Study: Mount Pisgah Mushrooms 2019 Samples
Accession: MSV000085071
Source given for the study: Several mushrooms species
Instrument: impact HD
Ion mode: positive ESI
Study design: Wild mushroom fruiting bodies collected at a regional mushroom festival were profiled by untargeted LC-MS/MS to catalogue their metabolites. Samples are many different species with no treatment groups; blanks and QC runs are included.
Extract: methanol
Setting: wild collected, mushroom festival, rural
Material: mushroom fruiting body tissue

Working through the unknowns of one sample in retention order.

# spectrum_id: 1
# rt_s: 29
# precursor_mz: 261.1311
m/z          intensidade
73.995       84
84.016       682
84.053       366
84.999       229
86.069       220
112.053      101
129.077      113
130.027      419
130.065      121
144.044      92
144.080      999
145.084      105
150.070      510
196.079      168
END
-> Not annotated.

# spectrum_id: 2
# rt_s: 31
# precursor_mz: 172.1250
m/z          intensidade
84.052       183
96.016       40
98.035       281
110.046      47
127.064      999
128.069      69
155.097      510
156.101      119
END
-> Mass differences fit NH3 to 155.097.

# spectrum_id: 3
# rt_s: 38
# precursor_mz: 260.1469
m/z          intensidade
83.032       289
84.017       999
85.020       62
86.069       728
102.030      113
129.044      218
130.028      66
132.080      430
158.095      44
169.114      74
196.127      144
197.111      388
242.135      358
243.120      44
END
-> Mass differences fit H2O to 242.135.

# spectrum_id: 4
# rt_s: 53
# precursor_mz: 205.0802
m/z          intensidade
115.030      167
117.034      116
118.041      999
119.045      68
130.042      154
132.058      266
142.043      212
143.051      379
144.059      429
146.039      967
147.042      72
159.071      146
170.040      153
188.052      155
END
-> Mass differences fit NH3 to 188.052.

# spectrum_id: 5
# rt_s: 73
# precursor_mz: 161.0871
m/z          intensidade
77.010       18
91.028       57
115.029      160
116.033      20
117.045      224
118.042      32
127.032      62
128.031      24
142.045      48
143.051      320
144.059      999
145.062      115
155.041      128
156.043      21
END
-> Reads as calcium adduct ion (CaC6H17O2+). Confidence 0.61.

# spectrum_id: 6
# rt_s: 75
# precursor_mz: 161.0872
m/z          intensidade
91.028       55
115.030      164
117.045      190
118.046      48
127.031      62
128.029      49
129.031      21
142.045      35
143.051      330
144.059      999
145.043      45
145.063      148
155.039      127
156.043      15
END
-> Reads as calcium adduct ion (CaC6H17O2+). Confidence 0.61.

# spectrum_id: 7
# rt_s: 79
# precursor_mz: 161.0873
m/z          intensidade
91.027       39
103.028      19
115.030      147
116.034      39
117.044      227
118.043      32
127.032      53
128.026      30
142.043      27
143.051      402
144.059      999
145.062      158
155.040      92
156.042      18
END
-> Reads as calcium adduct ion (CaC6H17O2+). Confidence 0.61.

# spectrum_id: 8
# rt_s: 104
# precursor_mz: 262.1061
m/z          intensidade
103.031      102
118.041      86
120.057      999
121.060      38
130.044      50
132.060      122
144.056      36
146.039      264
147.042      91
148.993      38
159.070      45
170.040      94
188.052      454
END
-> [M+H]+ of C10H11N7O2; a weak lead is N#Cc1cc(C(=O)OCCN=[N+]=[N-])c(CN)c(N)n1 or something close to it. Confidence 0.51.
